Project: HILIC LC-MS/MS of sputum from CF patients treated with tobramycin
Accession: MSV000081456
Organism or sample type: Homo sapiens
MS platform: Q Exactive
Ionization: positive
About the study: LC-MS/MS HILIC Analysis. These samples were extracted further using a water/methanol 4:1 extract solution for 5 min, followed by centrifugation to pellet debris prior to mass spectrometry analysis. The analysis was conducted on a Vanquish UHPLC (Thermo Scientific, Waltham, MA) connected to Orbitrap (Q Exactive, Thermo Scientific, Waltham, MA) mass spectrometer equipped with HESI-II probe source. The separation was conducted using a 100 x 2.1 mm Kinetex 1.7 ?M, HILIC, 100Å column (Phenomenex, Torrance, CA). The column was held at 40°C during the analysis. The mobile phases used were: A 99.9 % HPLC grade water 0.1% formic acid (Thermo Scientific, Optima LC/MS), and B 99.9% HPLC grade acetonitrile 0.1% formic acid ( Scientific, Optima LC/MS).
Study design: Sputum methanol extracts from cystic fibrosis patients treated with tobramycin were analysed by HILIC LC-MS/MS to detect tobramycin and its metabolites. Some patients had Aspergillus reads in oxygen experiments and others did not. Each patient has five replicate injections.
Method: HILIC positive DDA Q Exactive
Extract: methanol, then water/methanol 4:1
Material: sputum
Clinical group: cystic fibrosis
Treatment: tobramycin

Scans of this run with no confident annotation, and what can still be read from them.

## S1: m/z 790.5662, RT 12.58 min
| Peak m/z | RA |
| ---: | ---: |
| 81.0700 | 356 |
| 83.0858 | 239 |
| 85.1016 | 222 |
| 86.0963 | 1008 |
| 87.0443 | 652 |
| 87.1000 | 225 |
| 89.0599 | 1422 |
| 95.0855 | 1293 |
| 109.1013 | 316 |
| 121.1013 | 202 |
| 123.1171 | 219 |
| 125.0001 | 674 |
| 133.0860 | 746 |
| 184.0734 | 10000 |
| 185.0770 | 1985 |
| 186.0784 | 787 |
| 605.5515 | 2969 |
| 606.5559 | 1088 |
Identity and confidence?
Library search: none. No formula scored well. Small ions: 133.0860 C6H13O3+, 95.0855 C7H11+, 89.0599 C4H9O2+, 87.0443 C4H7O2+, 86.0963 C5H12N+.

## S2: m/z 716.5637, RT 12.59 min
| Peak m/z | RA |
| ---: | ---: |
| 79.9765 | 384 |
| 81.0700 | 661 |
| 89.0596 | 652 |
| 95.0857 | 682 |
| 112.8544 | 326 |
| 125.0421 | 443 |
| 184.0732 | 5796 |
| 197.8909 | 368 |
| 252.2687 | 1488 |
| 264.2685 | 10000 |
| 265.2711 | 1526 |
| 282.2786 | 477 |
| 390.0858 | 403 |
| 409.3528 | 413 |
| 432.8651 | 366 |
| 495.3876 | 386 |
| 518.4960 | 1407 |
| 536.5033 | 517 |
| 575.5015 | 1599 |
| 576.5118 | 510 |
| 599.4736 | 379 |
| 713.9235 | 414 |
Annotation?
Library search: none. No formula scored well. Small ions: 95.0857 C7H11+, 89.0596 C4H9O2+, 81.0700 C6H9+.

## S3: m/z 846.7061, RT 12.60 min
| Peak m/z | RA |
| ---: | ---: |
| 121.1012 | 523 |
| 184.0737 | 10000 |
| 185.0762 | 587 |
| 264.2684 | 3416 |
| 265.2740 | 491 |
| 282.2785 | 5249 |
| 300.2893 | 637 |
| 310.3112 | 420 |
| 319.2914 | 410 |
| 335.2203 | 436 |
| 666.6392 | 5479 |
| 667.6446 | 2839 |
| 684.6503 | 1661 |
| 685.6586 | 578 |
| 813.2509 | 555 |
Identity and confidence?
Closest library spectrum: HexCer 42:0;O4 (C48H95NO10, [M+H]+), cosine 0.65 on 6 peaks; too weak to name it. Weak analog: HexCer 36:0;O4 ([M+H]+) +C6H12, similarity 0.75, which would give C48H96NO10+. No formula scored well. Small ions: 121.1012 C9H13+.

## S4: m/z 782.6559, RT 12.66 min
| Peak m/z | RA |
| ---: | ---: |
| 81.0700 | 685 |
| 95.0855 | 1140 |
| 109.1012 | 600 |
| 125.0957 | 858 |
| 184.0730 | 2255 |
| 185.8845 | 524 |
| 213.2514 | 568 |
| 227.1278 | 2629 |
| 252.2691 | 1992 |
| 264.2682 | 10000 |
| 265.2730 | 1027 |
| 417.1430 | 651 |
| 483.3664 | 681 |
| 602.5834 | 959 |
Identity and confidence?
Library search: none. No formula scored well. Small ions: 109.1012 C8H13+, 95.0855 C7H11+, 81.0700 C6H9+.

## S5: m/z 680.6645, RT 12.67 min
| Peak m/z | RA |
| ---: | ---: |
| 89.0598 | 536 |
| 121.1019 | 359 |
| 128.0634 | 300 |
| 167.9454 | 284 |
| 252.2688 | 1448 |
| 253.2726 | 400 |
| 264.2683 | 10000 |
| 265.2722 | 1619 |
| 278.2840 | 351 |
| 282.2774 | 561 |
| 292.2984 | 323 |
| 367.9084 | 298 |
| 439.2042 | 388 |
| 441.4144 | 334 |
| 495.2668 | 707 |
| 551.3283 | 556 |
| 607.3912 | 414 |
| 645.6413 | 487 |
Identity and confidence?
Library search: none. Formula candidates: C42H86N3O3+ (score 0.15, explains 41%). Small ions: 89.0598 C4H9O2+.

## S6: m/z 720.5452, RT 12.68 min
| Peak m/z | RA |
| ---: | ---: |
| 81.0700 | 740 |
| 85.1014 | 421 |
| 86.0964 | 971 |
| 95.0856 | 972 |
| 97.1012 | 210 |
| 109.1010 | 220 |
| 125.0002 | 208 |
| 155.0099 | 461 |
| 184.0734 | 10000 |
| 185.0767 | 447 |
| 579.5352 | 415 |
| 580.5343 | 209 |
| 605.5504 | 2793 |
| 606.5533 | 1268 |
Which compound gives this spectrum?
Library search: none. No formula scored well. Small ions: 95.0856 C7H11+, 86.0964 C5H12N+, 81.0700 C6H9+.

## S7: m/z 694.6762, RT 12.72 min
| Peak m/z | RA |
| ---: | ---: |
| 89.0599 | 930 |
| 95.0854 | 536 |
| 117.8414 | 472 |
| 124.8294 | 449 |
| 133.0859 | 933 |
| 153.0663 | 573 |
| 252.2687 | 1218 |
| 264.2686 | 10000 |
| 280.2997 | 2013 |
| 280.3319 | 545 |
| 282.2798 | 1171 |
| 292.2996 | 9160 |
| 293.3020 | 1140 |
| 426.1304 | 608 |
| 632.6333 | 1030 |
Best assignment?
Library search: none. No formula scored well. Small ions: 153.0663 C7H9N2O2+, 133.0859 C6H13O3+, 95.0854 C7H11+, 89.0599 C4H9O2+.

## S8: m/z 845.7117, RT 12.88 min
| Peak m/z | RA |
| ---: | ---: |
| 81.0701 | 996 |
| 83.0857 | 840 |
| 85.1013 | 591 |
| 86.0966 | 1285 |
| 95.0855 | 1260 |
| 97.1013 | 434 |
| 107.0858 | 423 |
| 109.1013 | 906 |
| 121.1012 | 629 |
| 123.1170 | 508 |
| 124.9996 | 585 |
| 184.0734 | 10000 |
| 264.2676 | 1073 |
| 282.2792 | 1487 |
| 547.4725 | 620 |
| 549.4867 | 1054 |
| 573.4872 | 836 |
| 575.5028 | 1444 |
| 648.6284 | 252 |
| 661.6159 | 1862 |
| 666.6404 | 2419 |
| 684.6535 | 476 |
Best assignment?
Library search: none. No formula scored well. Small ions: 123.1170 C9H15+, 121.1012 C9H13+, 109.1013 C8H13+, 95.0855 C7H11+, 86.0966 C5H12N+, 85.1013 C6H13+, 83.0857 C6H11+, 81.0701 C6H9+.

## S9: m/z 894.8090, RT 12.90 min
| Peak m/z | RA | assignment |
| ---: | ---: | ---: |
| 81.0701 | 4839 | C6H9+ |
| 83.0856 | 2676 | C6H11+ |
| 85.1013 | 2524 | C6H13+ |
| 95.0854 | 5513 | C7H11+ |
| 97.1012 | 2578 | C7H13+ |
| 109.1012 | 3342 | C8H13+ |
| 123.1166 | 1818 | C9H15+ |
| 135.1173 | 637 | C10H15+ |
| 137.1327 | 639 | C10H17+ |
| 245.2273 | 740 | C18H29+ |
| 264.2664 | 700 |  |
| 313.2732 | 857 | C19H37O3+ |
| 341.3047 | 1628 | C21H41O3+ |
| 575.5023 | 2764 |  |
| 576.5050 | 656 |  |
| 579.5359 | 10000 | C37H71O4+ |
| 580.5314 | 3008 | C36H70NO4+ |
| 581.5409 | 672 |  |
| 593.5063 | 3738 |  |
| 594.5155 | 1890 |  |
| 603.5345 | 2517 |  |
| 621.5482 | 638 |  |
What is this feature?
Best ion formula, uncertain: C55H108NO7+.

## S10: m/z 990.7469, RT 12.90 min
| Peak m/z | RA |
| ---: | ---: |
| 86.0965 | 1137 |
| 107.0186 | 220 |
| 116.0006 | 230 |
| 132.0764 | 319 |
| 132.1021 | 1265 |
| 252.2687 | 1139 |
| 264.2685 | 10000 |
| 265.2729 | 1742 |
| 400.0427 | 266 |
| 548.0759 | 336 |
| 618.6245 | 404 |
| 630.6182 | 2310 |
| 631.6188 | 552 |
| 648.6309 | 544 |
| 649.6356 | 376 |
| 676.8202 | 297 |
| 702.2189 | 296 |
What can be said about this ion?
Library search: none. No formula scored well. Small ions: 132.1021 C6H14NO2+, 86.0965 C5H12N+.

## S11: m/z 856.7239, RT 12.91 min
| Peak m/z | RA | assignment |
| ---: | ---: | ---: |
| 81.0700 | 403 | C6H9+ |
| 121.1012 | 374 |  |
| 264.2675 | 815 | C18H34N+ |
| 280.2995 | 1565 | C19H38N+ |
| 281.3022 | 244 |  |
| 292.2994 | 10000 | C20H38N+ |
| 293.3034 | 1649 |  |
| 310.3103 | 657 | C20H40NO+ |
| 646.6493 | 223 |  |
| 658.6495 | 1779 | C44H84NO2+ (loss of C6H14O7) |
| 659.6547 | 950 |  |
| 660.6652 | 420 | C44H86NO2+ (loss of C6H12O7) |
| 676.6606 | 648 | C44H86NO3+ (loss of C6H12O6) |
| 677.6611 | 532 | C48H85O+ (loss of C2H13NO8) |
Best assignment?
A weak lead: HexCer 44:1;O3, C50H97NO9, [M+H]+.

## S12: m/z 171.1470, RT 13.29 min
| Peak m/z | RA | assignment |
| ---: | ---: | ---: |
| 83.0858 | 922 | C6H11+ (loss of C3H8N2O) |
| 89.0710 | 4717 | C3H9N2O+ (loss of C6H10) |
| 100.1120 | 10000 | C6H14N+ (loss of C3H5NO) |
| 101.1155 | 346 |  |
| 128.1435 | 235 |  |
| 171.1492 | 6851 | C9H19N2O+ precursor |
Identity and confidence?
Ion C9H19N2O+, likely [M+H]+ of C9H18N2O; structure open.
